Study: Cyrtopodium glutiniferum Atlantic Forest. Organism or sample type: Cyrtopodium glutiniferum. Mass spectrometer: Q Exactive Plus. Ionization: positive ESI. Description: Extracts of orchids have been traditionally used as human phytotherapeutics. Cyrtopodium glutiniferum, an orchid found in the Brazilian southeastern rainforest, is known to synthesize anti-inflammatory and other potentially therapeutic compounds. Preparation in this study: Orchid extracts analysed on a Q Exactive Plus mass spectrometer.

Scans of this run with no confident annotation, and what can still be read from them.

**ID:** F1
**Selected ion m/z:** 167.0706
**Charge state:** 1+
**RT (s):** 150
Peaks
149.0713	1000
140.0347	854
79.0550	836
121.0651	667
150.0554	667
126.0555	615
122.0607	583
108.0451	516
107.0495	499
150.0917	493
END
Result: Likely formula C9H10O3 ([M+H]+, ion C9H11O3+). Some main peaks are unassigned, so the spectrum may be mixed.

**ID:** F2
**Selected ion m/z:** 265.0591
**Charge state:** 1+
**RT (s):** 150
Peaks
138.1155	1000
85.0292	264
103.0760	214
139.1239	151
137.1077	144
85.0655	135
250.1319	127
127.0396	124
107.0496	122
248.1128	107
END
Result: Fragments with one fitting formula: 127.0396 C6H7O3+, 107.0496 C7H7O+, 103.0760 C5H11O2+, 85.0655 C5H9O+, 85.0292 C4H5O2+. Formula candidates: C8H14N2O6P+ (74% of fragment height). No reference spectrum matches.

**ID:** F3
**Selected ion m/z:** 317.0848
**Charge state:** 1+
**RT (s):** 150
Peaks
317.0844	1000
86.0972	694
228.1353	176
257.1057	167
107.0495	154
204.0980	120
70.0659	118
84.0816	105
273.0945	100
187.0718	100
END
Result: Fragments with one fitting formula: 107.0495 C7H7O+, 86.0972 C5H12N+, 84.0816 C5H10N+, 70.0659 C4H8N+. Often a marker: 86.0972 (leucine or isoleucine immonium), 84.0816 (lysine or pipecolate immonium), 70.0659 (proline immonium); isomers are possible. Formula: undetermined. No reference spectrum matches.

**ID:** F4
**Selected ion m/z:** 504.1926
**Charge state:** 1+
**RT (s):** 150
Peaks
163.0606	1000 C6H11O5+
85.0292	851 C4H5O2+
127.0395	409 C6H7O3+
145.0500	352 C6H9O4+
325.1138	226 C12H21O10+
69.0343	128 C4H5O+
97.0292	114 C5H5O2+
91.0398	112 C3H7O3+
504.1949	76 precursor
70.0658	74
END
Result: Best ion formula, uncertain: C18H34NO15+. Confidence 0.79.

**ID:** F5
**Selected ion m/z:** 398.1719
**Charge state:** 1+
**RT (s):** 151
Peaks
156.0773	1000 C6H10N3O2+
137.0605	921 C8H9O2+
218.0940	648 C11H12N3O2+
262.1192	615 C13H16N3O3+
110.0719	609 C5H8N3+
107.0498	395 C7H7O+
137.0712	199 C7H9N2O+
70.0659	149 C4H8N+
263.1226	121
154.0863	89 C8H12NO2+
END
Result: Likely formula C21H23N3O5 ([M+H]+, ion C21H24N3O5+). Likely class: Carboxylic acids and derivatives. Confidence 0.78.

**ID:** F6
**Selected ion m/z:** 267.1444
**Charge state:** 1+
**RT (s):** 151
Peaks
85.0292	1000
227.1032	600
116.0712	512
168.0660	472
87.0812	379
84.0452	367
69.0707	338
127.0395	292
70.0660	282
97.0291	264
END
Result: Losses from the precursor: C6H12O6 to 87.0812. Fragments with one fitting formula: 168.0660 C8H10NO3+, 116.0712 C5H10NO2+, 87.0812 C5H11O+, 84.0452 C4H6NO+. Often a marker: 84.0452 (glutamate or glutamine fragment); isomers are possible. Formula: undetermined. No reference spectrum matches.

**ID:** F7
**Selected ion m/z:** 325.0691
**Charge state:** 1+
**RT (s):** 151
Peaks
85.0292	1000 C4H5O2+
163.0605	536 C6H11O5+
145.0500	444 C6H9O4+
127.0395	344 C6H7O3+
69.0344	198 C4H5O+
325.0685	159 precursor
194.1040	150
97.0291	117 C5H5O2+
61.0293	103 C2H5O2+
91.0396	96 C3H7O3+
END
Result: Best ion formula, uncertain: C13H18KO7+. This ion alone may not settle the call. Confidence 0.68.

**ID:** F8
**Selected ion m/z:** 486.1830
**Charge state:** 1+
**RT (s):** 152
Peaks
163.0606	1000 C6H11O5+
85.0292	967 C4H5O2+
127.0396	683 C6H7O3+
325.0864	542
145.0501	382 C6H9O4+
161.0214	332
69.0344	201 C4H5O+
99.0447	170 C5H7O2+
70.0660	135
91.0396	124 C3H7O3+
END
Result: Likely formula C18H28O14 ([M+NH4]+, ion C18H32NO14+). Confidence 0.77.

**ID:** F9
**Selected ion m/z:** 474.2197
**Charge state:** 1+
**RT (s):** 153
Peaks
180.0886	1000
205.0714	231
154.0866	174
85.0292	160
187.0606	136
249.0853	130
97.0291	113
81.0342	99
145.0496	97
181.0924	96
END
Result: Fragments with one fitting formula: 97.0291 C5H5O2+, 85.0292 C4H5O2+, 81.0342 C5H5O+. Formula: undetermined. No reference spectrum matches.

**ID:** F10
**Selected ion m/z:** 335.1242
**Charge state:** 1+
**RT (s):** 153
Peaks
107.0499	1000 C7H7O+
335.1241	875 precursor
229.0819	727
137.0602	554 C8H9O2+
138.0634	509
204.0525	409
318.1043	300
108.0531	261
70.0659	251 C4H8N+
86.0971	246 C5H12N+
END
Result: Best ion formula, uncertain: C16H19N2O6+. The call may need more than this one scan. Confidence 0.54.

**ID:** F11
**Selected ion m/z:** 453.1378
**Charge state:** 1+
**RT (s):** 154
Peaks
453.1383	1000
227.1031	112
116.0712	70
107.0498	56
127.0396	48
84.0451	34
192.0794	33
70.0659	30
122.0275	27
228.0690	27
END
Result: Fragments with one fitting formula: 127.0396 C6H7O3+, 116.0712 C5H10NO2+, 107.0498 C7H7O+, 84.0451 C4H6NO+, 70.0659 C4H8N+. Often a marker: 84.0451 (glutamate or glutamine fragment), 70.0659 (proline immonium); isomers are possible. Formula: undetermined. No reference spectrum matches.

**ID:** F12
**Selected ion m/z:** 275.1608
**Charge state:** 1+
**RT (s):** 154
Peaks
138.0555	1000 C7H8NO2+
170.0817	916 C8H12NO3+
107.0498	858 C7H7O+
130.0868	805 C6H12NO2+
126.0555	404 C6H8NO2+
84.0816	299 C5H10N+
239.1398	285 C12H19N2O3+ (loss of 2 H2O)
84.0452	283 C4H6NO+
125.0716	256 C6H9N2O+
169.0978	248 C8H13N2O2+
END
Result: Best ion formula, uncertain: C12H23N2O5+. Confidence 0.86.

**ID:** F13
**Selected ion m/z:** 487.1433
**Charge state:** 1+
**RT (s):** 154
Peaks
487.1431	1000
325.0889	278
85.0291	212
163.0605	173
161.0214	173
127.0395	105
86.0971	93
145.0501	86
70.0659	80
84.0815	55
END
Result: Fragments with one fitting formula: 145.0501 C6H9O4+, 127.0395 C6H7O3+, 86.0971 C5H12N+, 85.0291 C4H5O2+, 84.0815 C5H10N+, 70.0659 C4H8N+. Often a marker: 86.0971 (leucine or isoleucine immonium), 84.0815 (lysine or pipecolate immonium), 70.0659 (proline immonium); isomers are possible. Formula: undetermined. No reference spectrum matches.

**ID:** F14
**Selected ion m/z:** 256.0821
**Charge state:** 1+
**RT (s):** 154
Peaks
196.0973	1000
238.1209	879
70.0660	838 C4H8N+
239.1403	777
162.0554	464 C9H8NO2+ (loss of C2H6O4)
214.0714	450 C9H12NO5+ (loss of C2H2O)
125.0715	379
151.0872	374
168.0653	373
107.0499	283 C7H7O+
END
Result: Best ion formula, uncertain: C11H14NO6+. Confidence 0.77.

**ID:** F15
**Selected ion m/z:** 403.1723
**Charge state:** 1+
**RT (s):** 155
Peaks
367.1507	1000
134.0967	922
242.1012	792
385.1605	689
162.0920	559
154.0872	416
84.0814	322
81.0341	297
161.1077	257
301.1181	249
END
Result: Fragments with one fitting formula: 154.0872 C8H12NO2+, 134.0967 C9H12N+, 84.0814 C5H10N+, 81.0341 C5H5O+. Often a marker: 84.0814 (lysine or pipecolate immonium); isomers are possible. Formula: undetermined. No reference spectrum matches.

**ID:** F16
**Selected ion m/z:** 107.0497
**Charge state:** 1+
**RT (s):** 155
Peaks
107.0498	1000 precursor
80.0503	156
79.0550	57 C6H7+ (loss of CO)
53.0395	46 C4H5+ (loss of C3H2O)
81.0342	36 C5H5O+ (loss of C2H2)
95.0499	30
55.0187	12 C3H3O+ (loss of C4H4)
68.0140	11
END
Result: The ion is C7H7O+. Confidence 0.98.

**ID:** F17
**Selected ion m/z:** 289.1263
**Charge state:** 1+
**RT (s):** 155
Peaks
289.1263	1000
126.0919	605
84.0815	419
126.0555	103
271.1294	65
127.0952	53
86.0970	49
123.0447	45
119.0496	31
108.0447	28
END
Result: Fragments with one fitting formula: 126.0919 C7H12NO+, 126.0555 C6H8NO2+, 123.0447 C7H7O2+, 86.0970 C5H12N+, 84.0815 C5H10N+. Often a marker: 84.0815 (lysine or pipecolate immonium); isomers are possible. Formula: undetermined. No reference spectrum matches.

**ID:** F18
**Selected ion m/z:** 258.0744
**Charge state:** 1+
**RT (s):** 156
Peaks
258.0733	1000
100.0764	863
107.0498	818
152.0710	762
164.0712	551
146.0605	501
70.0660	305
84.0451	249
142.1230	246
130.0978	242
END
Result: Fragments with one fitting formula: 152.0710 C8H10NO2+, 146.0605 C9H8NO+, 130.0978 C5H12N3O+, 107.0498 C7H7O+, 100.0764 C5H10NO+, 84.0451 C4H6NO+. Often a marker: 84.0451 (glutamate or glutamine fragment); isomers are possible. Formula: undetermined. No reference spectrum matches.

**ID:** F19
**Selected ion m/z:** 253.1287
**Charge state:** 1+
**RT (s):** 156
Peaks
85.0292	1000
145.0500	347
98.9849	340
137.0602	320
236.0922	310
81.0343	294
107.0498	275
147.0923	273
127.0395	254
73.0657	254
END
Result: Losses from the precursor: C6H12O6 to 73.0657. Fragments with one fitting formula: 147.0923 C9H11N2+. Formula: undetermined. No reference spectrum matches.

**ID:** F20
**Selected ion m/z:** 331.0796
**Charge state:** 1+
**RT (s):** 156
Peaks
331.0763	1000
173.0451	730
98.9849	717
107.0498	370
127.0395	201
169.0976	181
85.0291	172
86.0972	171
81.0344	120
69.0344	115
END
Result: Fragments with one fitting formula: 173.0451 C7H9O5+, 169.0976 C8H13N2O2+, 127.0395 C6H7O3+, 107.0498 C7H7O+, 86.0972 C5H12N+, 85.0291 C4H5O2+. Often a marker: 86.0972 (leucine or isoleucine immonium); isomers are possible. Formula: undetermined. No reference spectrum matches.

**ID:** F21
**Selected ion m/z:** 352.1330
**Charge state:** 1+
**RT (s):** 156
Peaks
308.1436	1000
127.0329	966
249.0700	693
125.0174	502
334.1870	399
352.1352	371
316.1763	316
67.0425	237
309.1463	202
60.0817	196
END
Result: Losses from the precursor: CO2 to 308.1436. Formula candidates: C16H22N3O4S+ (59% of fragment height). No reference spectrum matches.

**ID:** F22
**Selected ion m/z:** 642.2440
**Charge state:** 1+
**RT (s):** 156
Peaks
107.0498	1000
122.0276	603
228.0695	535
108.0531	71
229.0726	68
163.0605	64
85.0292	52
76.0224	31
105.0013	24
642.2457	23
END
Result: Fragments with one fitting formula: 107.0498 C7H7O+, 85.0292 C4H5O2+. Formula: undetermined. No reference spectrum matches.

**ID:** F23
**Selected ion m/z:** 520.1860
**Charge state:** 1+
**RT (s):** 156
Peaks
107.0498	1000 C7H7O+
122.0276	543 C3H8NO2S+
228.0696	442 C10H14NO3S+
108.0530	61
229.0725	52
154.0863	25
76.0223	22
END
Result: Best ion formula, uncertain: C22H34NO11S+. Confidence 0.50.

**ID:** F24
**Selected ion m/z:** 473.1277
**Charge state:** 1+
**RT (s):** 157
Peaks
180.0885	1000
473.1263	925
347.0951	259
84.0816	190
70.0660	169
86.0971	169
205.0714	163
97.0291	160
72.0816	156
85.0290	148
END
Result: Fragments with one fitting formula: 97.0291 C5H5O2+, 86.0971 C5H12N+, 85.0290 C4H5O2+, 84.0816 C5H10N+, 72.0816 C4H10N+. Often a marker: 86.0971 (leucine or isoleucine immonium), 84.0816 (lysine or pipecolate immonium); isomers are possible. Formula: undetermined. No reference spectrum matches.

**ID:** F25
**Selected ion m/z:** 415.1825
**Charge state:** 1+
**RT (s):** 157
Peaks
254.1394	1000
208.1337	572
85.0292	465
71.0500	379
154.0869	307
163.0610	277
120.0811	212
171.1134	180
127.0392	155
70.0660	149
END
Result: Fragments with one fitting formula: 171.1134 C8H15N2O2+, 163.0610 C6H11O5+, 154.0869 C8H12NO2+, 127.0392 C6H7O3+, 120.0811 C8H10N+, 85.0292 C4H5O2+, 71.0500 C4H7O+. Often a marker: 163.0610 (hexose oxonium), 120.0811 (phenylalanine immonium); isomers are possible. Formula: undetermined. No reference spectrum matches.

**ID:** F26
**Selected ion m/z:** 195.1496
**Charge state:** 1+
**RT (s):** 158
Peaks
195.1498	1000 precursor
84.0816	514 C5H10N+
96.0451	468 C5H6NO+ (loss of C6H13N)
167.1185	98 C9H15N2O+ (loss of C2H4)
89.0605	95
178.0867	89
150.0918	80 C9H12NO+ (loss of C2H7N)
168.1026	62
151.1233	52 C9H15N2+ (loss of C2H4O)
155.0344	50
END
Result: Best ion formula, uncertain: C11H19N2O+. Confidence 0.82.

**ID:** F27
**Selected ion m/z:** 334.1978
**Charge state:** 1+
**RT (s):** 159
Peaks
84.0815	1000 C5H10N+
86.0972	527 C5H12N+
137.0602	471 C8H9O2+
215.1397	264 C10H19N2O3+
151.0395	223 C8H7O3+
288.1353	193
179.0707	170 C10H11O3+
144.1022	165 C7H14NO2+
74.0609	158 C3H8NO+
187.1445	146 C9H19N2O2+
END
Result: Tentatively Ile-Thr-Thr, CCC(C)C(N)C(=O)NC(C(=O)NC(C(=O)O)C(C)O)C(C)O or a related isomer (C14H27N3O6, [M+H]+). Confidence 0.50.

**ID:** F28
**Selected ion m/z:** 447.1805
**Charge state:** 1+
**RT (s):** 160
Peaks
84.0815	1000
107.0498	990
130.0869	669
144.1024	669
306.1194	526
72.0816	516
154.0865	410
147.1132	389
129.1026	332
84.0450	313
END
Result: Fragments with one fitting formula: 147.1132 C6H15N2O2+, 144.1024 C7H14NO2+, 130.0869 C6H12NO2+, 129.1026 C6H13N2O+, 107.0498 C7H7O+, 84.0815 C5H10N+, 84.0450 C4H6NO+, 72.0816 C4H10N+. Often a marker: 84.0815 (lysine or pipecolate immonium), 84.0450 (glutamate or glutamine fragment); isomers are possible. Formula: undetermined. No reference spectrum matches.

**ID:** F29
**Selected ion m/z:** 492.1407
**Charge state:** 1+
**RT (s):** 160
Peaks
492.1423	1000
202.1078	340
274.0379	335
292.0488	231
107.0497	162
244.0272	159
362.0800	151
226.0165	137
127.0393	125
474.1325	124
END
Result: Losses from the precursor: H2O to 474.1325. Fragments with one fitting formula: 127.0393 C6H7O3+, 107.0497 C7H7O+. Formula: undetermined. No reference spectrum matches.

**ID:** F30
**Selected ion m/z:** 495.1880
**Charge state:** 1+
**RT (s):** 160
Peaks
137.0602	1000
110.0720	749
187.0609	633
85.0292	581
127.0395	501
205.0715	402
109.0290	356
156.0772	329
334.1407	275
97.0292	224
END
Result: Fragments with one fitting formula: 156.0772 C6H10N3O2+, 127.0395 C6H7O3+, 110.0720 C5H8N3+, 109.0290 C6H5O2+, 97.0292 C5H5O2+, 85.0292 C4H5O2+. Often a marker: 110.0720 (histidine immonium); isomers are possible. Formula: undetermined. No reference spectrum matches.
